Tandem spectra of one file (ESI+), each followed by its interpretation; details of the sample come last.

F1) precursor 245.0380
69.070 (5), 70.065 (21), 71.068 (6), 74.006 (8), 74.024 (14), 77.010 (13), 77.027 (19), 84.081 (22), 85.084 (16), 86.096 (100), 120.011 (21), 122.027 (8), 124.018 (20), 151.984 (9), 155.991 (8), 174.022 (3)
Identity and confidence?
Small ions: 74.024 C2H4NO2+. The spectrum may be mixed. Elutes at 13.5 min. CE 50.

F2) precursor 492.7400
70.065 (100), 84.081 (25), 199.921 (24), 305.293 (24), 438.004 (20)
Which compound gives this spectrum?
Small ions: 84.081 C5H10N+, 70.065 C4H8N+. Elutes at 13.5 min. CE 50.

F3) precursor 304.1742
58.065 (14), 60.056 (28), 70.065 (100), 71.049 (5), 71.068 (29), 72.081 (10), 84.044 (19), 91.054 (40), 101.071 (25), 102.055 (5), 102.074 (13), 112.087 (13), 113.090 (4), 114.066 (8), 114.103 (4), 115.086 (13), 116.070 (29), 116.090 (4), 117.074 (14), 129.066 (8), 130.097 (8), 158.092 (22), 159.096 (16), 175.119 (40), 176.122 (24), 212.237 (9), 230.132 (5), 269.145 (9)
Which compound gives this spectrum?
Small ions: 158.092 C6H12N3O2+, 130.097 C5H12N3O+, 129.066 C5H9N2O2+, 116.070 C5H10NO2+, 115.086 C5H11N2O+, 114.066 C4H8N3O+, 112.087 C5H10N3+, 102.055 C4H8NO2+, 101.071 C4H9N2O+, 91.054 C7H7+, 84.044 C4H6NO+, 72.081 C4H10N+, 70.065 C4H8N+, 58.065 C3H8N+. The spectrum may be mixed. Elutes at 13.5 min. CE 50.

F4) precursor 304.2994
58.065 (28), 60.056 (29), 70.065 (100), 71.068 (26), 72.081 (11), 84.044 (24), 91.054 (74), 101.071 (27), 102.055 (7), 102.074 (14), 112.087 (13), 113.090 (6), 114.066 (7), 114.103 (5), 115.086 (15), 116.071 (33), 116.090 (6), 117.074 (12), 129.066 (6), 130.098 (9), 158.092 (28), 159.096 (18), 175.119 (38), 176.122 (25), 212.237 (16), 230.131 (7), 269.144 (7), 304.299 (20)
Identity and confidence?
Likely Benzododecinium, CCCCCCCCCCCC[N+](C)(C)Cc1ccccc1 or a close isomer (C21H38N, [M]+). Much of the strong signal is not assigned to this ion. The spectrum may be mixed. Elutes at 13.5 min. CE 50.

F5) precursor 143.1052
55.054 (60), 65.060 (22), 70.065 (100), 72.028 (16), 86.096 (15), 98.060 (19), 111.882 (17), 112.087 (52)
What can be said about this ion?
Small ions: 112.087 C5H10N3+, 98.060 C5H8NO+, 70.065 C4H8N+, 55.054 C4H7+. Elutes at 13.5 min. CE 50.

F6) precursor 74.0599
45.102 (6), 46.065 (11) (C2H8N+ loss of CO), 47.824 (6), 56.049 (94) (C3H6N+ loss of H2O), 57.033 (50) (C3H5O+ loss of NH3), 74.060 (100) (precursor)
What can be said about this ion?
Ion C3H8NO+, likely [M+H]+ of C3H7NO; structure open. Elutes at 13.5 min. CE 50.
Candidates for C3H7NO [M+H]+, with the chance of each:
- Aminoacetone, CC(=O)CN (0.39)
- Propanamide, CCC(N)=O (0.09)
- 2-aminoprop-2-en-1-ol, C=C(N)CO (0.03)
- other (0.49)

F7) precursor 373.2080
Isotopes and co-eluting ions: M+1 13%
60.973 (6), 69.070 (7) (C5H9+), 70.065 (61) (C4H8N+), 84.081 (100) (C5H10N+), 86.096 (20) (C5H12N+), 129.102 (72) (C6H13N2O+), 143.892 (6), 276.153 (7), 288.119 (7) (C11H18N3O6+ loss of C5H11N)
Best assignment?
Tentative composition C16H29N4O6+. Elutes at 13.6 min. CE 50.

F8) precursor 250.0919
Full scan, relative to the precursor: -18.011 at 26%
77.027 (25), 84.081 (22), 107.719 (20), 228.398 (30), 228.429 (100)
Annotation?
Tentative composition C9H16NO7+. This scan alone may not settle the call. Much of the strong signal is not assigned to this ion. Elutes at 13.5 min. CE 50.

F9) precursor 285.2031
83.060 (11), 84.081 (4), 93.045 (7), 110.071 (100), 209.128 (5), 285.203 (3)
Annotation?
Ranked ion formulas (unconfirmed): C12H25N6O2+ (score 0.80, explains 83%). Top candidate: [M+H]+ of C12H24N6O2. If C12H25N6O2+: assigned ions: 110.071 C5H8N3+, 93.045 C5H5N2+, 83.060 C4H7N2+. The spectrum may be mixed. Elutes at 13.5 min. CE 50.

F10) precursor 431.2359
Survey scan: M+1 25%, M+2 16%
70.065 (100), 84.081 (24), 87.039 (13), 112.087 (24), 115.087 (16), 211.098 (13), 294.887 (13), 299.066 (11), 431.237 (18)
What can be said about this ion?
Small ions: 115.087 C5H11N2O+, 112.087 C5H10N3+, 84.081 C5H10N+, 70.065 C4H8N+. Elutes at 13.6 min. CE 50.

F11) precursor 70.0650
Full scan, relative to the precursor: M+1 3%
41.038 (1) (C3H5+ loss of CH3N), 43.054 (1) (C3H7+ loss of HCN), 68.049 (1), 70.065 (100) (precursor)
Best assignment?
Composition C4H8N+; not identified further. Possibly formed in the source. Elutes at 13.5 min. CE 50.

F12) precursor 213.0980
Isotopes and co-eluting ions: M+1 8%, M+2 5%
58.065 (3), 68.049 (5) (C4H6N+ loss of C4H7N3O3), 70.065 (4), 72.081 (3), 83.060 (7) (C4H7N2+ loss of C4H6N2O3), 93.044 (4), 95.060 (12) (C5H7N2+ loss of C3H6N2O3), 110.071 (100) (C5H8N3+ loss of C3H5NO3), 122.071 (18) (C6H8N3+ loss of C2H5NO3), 150.066 (5) (C7H8N3O+ loss of CH5NO2), 156.076 (42) (C6H10N3O2+ loss of C2H3NO), 167.093 (8) (C7H11N4O+ loss of CH2O2), 178.062 (6) (C8H8N3O2+ loss of H2O + NH3), 195.087 (6) (C8H11N4O2+ loss of H2O), 213.099 (4) (precursor)
Identity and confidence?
Likely Gly-his, NCC(=O)NC(Cc1cnc[nH]1)C(=O)O or a close isomer (C8H12N4O3, [M+H]+). Class: Carboxylic acids and derivatives. Elutes at 13.5 min. CE 50.
Candidates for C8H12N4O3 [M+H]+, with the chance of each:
- Gly-his, NCC(=O)NC(Cc1cnc[nH]1)C(=O)O (0.76)
- other (0.24)

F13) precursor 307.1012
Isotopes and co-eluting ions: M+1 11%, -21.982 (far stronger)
58.039 (93), 170.043 (91) (C5H9NNaO4+ loss of C6H7N3O), 292.032 (77), 307.102 (100) (precursor)
Best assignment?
Ion C11H16N4NaO5+, likely [M+Na]+ of C11H16N4O5; structure open. Class: Carboxylic acids and derivatives. This scan alone may not settle the call. Elutes at 13.5 min. CE 50.
Candidates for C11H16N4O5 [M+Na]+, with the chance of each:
- gamma-Glu-His, NC(CCC(=O)NC(Cc1cnc[nH]1)C(=O)O)C(=O)O (0.09)
- Histidylglutamic acid, NC(Cc1c[nH]cn1)C(=O)NC(CCC(=O)O)C(=O)O (0.05)
- other (0.86)

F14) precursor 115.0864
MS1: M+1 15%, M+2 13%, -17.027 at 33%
70.065 (100) (C4H8N+ loss of CH3NO), 115.086 (13) (precursor)
What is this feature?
Composition C5H11N2O+; not identified further. Class: Carboxylic acids and derivatives. This scan alone may not settle the call. Elutes at 13.5 min. CE 50.
Candidates, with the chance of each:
- Ornithine, NCCCC(N)C(=O)O as [M+H-H2O]+ (0.30)
- prolinamide, NC(=O)C1CCCN1 as [M+H]+ (0.09)
- 3-aminopiperidin-2-one, NC1CCCNC1=O as [M+H]+ (0.04)
- other (0.57)

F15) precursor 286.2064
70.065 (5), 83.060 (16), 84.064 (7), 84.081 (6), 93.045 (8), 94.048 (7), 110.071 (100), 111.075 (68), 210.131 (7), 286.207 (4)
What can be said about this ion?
Small ions: 110.071 C5H8N3+, 84.081 C5H10N+, 83.060 C4H7N2+. The spectrum may be mixed. Elutes at 13.5 min. CE 50.

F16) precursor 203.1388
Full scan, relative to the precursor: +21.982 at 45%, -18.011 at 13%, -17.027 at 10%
86.097 (100) (C5H12N+ loss of C4H7NO3), 147.850 (26)
Which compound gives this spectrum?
Ion C9H19N2O3+, likely [M+H]+ of C9H18N2O3; structure open. Class: Carboxylic acids and derivatives. This scan alone may not settle the call. Elutes at 13.5 min. CE 50.
Candidates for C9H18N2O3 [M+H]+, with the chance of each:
- Ala-Ile, CCC(C)C(NC(=O)C(C)N)C(=O)O (0.22)
- Ala-Leu, CC(C)CC(NC(=O)C(C)N)C(=O)O (0.04)
- other (0.74)

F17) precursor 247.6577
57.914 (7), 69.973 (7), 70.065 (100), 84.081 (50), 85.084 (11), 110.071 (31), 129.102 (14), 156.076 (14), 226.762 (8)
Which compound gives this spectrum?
No annotation. Elutes at 13.5 min. CE 50.

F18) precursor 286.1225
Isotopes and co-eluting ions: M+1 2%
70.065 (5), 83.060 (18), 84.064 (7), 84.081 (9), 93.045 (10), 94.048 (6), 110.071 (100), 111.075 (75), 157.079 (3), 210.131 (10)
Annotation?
Ion C11H17N4O5+, likely [M+H]+ of C11H16N4O5; structure open. Class: Carboxylic acids and derivatives. What was isolated is the M+1 isotope of that ion. Elutes at 13.6 min. CE 50.

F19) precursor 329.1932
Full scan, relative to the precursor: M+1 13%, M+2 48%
70.065 (100) (C4H8N+), 84.081 (12) (C5H10N+), 110.096 (6) (C7H12N+), 175.119 (5) (C6H15N4O2+ loss of C7H10N2O2), 185.103 (4) (C7H13N4O2+ loss of C6H12N2O2), 195.113 (5) (C10H15N2O2+ loss of C3H10N4O2), 215.115 (5) (C8H15N4O3+ loss of C5H10N2O), 316.836 (4), 329.190 (6) (precursor)
Best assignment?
[M+H]+ of C13H24N6O4; a weak lead is Pro-Arg-Gly, NC(N)=NCCCC(NC(=O)C1CCCN1)C(=O)NCC(=O)O or something close to it. Class: Polypeptides. Elutes at 13.5 min. CE 50.
Candidates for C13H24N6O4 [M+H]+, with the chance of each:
- Pro-Arg-Gly, NC(N)=NCCCC(NC(=O)C1CCCN1)C(=O)NCC(=O)O (0.68)
- other (0.32)

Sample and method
Organism: Escherichia coli
Acquired on: Thermo Orbitrap Exploris 240
Treatment: untreated growth control
Time: 4 h
Material: culture supernatant
Strain: clinical isolate
Data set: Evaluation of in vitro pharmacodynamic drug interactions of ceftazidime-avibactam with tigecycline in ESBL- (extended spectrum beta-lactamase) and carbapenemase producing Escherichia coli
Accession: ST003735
